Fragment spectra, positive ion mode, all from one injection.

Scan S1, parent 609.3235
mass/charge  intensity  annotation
609.3238  100.00  C30H50NaO11+ (precursor)
421.2195  21.64  C21H34NaO7+ (loss of C9H16O4)
194.1177  13.98
211.0941  12.98  C9H16NaO4+
437.2145  11.81  C21H34NaO8+ (loss of C9H16O3)
195.0992  11.40  C9H16NaO3+
453.3072  11.17  C22H45O9+ (loss of C8H5NaO2)
481.3018  9.48  C23H45O10+ (loss of C7H5NaO)
227.1280  8.41  C12H19O4+
114.0550  7.84
199.1329  6.47  C11H19O3+
125.0962  5.36  C8H13O+
377.2659  5.35  C21H38NaO4+
189.1122  5.15  C9H17O4+
157.0971  5.03
109.1013  4.46  C8H13+
482.3049  3.63
97.1012  3.49  C7H13+
58.0654  3.24
454.3104  3.16
422.2236  2.97
100.1121  2.92
67.0545  2.15  C5H7+
86.0600  2.11
213.1602  1.98
195.1205  1.96
271.1651  1.91
368.2543  1.88
Call: Ion formula probably C30H50NaO11+. Retention 6.2 min.

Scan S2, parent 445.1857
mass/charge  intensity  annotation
209.0809  100.00  C11H13O4+
219.1015  42.29  C13H15O3+
167.0339  20.43  C8H7O4+
167.0703  13.49  C9H11O3+
285.1848  9.48  C19H25O2+ (loss of C5H4O6)
210.0842  7.26
191.0703  4.12  C11H11O3+
220.1049  3.82
191.1066  3.41
149.0597  3.40
125.0233  3.36
427.2849  3.20
177.0546  2.86
201.0912  2.15
69.0336  2.12
Call: Ion C24H29O8+, likely [M+H]+ of C24H28O8; structure open. Estimated probability 0.80. Retention 6.2 min.
Structure candidates for C24H28O8 [M+H]+, most likely first: Mallotojaponin, COc1c(C)c(O)c(C(C)=O)c(O)c1Cc1c(O)c(CC=C(C)C)c(O)c(C(C)=O)c1O: 0.38; none of these: 0.62

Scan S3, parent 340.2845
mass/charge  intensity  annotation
340.2850  100.00  C20H38NO3+ (precursor)
322.2740  41.46  C20H36NO2+ (loss of H2O)
62.0603  37.45  C2H8NO+
298.2744  29.05  C18H36NO2+ (loss of C2H2O)
95.0856  23.39  C7H11+
81.0700  22.14  C6H9+
60.0447  19.65  C2H6NO+
69.0700  17.11  C5H9+
83.0856  15.98  C6H11+
97.1013  14.51  C7H13+
67.0544  13.88  C5H7+
280.2627  13.45  C18H34NO+ (loss of C2H4O2)
109.1013  13.24  C8H13+
57.0702  11.58  C4H9+
123.1168  10.71  C9H15+
99.0804  9.78  C6H11O+
121.1011  9.31  C9H13+
71.0856  9.24  C5H11+
93.0699  8.99  C7H9+
55.0546  8.68  C4H7+
147.1171  8.37  C11H15+ (loss of C9H23NO3)
107.0857  7.41  C8H11+
135.1168  6.82  C10H15+
263.2372  6.47  C18H31O+ (loss of C2H7NO2)
142.1593  6.32  C9H20N+ (loss of C11H18O3)
299.1263  6.15
149.1327  5.77  C11H17+ (loss of C9H21NO3)
323.0548  5.62
Call: Tentatively the lipid NAE 18:2;O (C20H37NO3, [M+H]+). Estimated probability 0.55. Retention 6.1 min.

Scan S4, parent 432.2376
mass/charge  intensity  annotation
271.2058  100.00  C19H27O+ (loss of C5H7NO5)
119.0856  65.72  C9H11+
253.1952  49.22  C19H25+ (loss of C5H9NO6)
413.3042  35.57
272.2092  28.05
135.0805  22.18  C9H11O+
157.1013  15.59  C12H13+
414.3084  14.22
121.1012  13.62  C9H13+
107.0855  13.56  C8H11+
254.1984  13.06
392.1474  11.25
147.1170  10.92  C11H15+
159.1168  10.04  C12H15+
109.1012  9.48  C8H13+
85.0648  9.42  C5H9O+
273.1855  9.12  C18H25O2+ (loss of C6H9NO4)
355.2629  8.83
113.0597  7.97  C6H9O2+
214.1074  7.85  C10H16NO4+
133.1013  6.90  C10H13+
145.1013  6.71  C11H13+
215.1108  6.23
175.1117  6.02  C12H15O+
171.1172  5.77  C13H15+
95.0856  5.59  C7H11+
69.0336  4.60  C4H5O+
81.0699  4.47  C6H9+
Call: Ion formula C24H34NO6+; adduct and structure open. A better scan would help confirm this. Estimated probability 0.95. Retention 6.2 min.

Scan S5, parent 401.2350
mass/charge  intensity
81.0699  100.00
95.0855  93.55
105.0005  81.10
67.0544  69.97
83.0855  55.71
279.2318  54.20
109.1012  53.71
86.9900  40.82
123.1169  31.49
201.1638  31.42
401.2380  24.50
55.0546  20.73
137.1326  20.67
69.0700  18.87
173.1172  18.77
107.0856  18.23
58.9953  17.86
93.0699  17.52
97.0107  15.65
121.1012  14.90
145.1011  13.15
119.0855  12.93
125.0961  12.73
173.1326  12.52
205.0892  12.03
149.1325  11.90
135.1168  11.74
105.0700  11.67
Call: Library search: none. Candidate ion formulas, none certain: C21H37O5S+ (score 0.76, explains 100%). The first would be C21H36O5S as [M+H]+. If C21H37O5S+: peaks explained: 279.2318 C18H31O2+, 205.0892 C9H17O3S+, 201.1638 C15H21+, 173.1326 C13H17+, 173.1172 C9H17O3+, 149.1325 C11H17+, 145.1011 C11H13+, 137.1326 C10H17+, 135.1168 C10H15+, 125.0961 C8H13O+, 123.1169 C9H15+, 121.1012 C9H13+, 119.0855 C9H11+, 109.1012 C8H13+, 107.0856 C8H11+, 105.0700 C8H9+, 105.0005 C3H5O2S+, 97.0107 C5H5S+, 95.0855 C7H11+, 93.0699 C7H9+, 86.9900 C3H3OS+, 83.0855 C6H11+, 81.0699 C6H9+, 69.0700 C5H9+, 67.0544 C5H7+, 58.9953 C2H3S+, 55.0546 C4H7+. Retention 6.2 min.

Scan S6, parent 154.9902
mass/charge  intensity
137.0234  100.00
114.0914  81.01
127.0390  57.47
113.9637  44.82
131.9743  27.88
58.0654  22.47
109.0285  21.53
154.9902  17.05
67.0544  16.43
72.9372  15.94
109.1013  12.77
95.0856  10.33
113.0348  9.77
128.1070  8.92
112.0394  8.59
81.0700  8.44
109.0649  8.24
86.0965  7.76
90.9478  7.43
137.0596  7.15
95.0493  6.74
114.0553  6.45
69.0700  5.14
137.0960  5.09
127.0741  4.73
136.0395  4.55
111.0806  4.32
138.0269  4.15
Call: Probably not a sample metabolite as such: iron adduct ion, FeC4H7N2O+. A better scan would help confirm this. Estimated probability 0.91. Retention 6.1 min.

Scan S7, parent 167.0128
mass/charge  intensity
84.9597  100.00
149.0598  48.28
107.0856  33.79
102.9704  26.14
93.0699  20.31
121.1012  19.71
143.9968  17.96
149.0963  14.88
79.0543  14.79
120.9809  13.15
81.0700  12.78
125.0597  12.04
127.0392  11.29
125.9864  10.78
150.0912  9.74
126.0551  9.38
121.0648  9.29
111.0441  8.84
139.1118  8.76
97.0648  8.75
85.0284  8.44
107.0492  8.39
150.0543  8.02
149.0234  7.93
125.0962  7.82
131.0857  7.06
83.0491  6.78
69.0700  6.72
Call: Probably not a sample metabolite as such: calcium adduct ion, CaC5H7N2O2+. Estimated probability 0.54. Retention 6.1 min.

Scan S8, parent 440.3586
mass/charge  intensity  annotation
59.0495  100.00  C3H7O+
177.0884  34.81
173.1537  33.06  C10H21O2+
115.1118  23.83  C7H15O+
207.0990  22.40
117.0911  11.33  C6H13O2+
57.0702  9.40  C4H9+
75.0442  8.14  C3H7O2+
111.0805  5.36  C7H11O+
423.3347  5.05
285.1853  4.61
253.1401  4.34
95.0855  4.21  C7H11+
81.0700  3.98
231.1955  3.94
109.1015  3.58
283.1544  3.52
201.1642  3.51
107.0854  3.40
121.1015  3.38
237.1092  3.18
101.0961  2.94
175.1342  2.93
83.0856  2.87
223.1298  2.87
125.0962  2.85
69.0700  2.81
174.1575  2.80
Call: Ion C22H50NO7+, likely [M+NH4]+ of C22H46O7; structure open. Likely class: Organooxygen compounds. Estimated probability 0.90. Retention 6.2 min.
Structure candidates for C22H46O7 [M+NH4]+, most likely first: CCCCOCC(C)OCC(C)OCC(C)OCC(C)OCC(C)OCC(C)O: 0.44; CCCCOC(C)COC(C)COC(C)COC(C)COC(C)COC(C)CO: 0.14; CC(C)COC(C)COC(C)COC(C)COC(C)COC(C)COC(C)CO: 0.05; none of these: 0.37

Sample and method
Organism: Alternaria
Mass spectrometer: Q Exactive
Study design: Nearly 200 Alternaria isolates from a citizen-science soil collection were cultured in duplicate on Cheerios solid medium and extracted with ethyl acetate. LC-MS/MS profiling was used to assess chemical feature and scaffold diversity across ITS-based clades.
Time: 3 weeks
Method: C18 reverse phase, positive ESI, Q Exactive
Extract: ethyl acetate
Material: fungal culture extract
Data set: Chemical and Genetic Fungal Diversity
Repository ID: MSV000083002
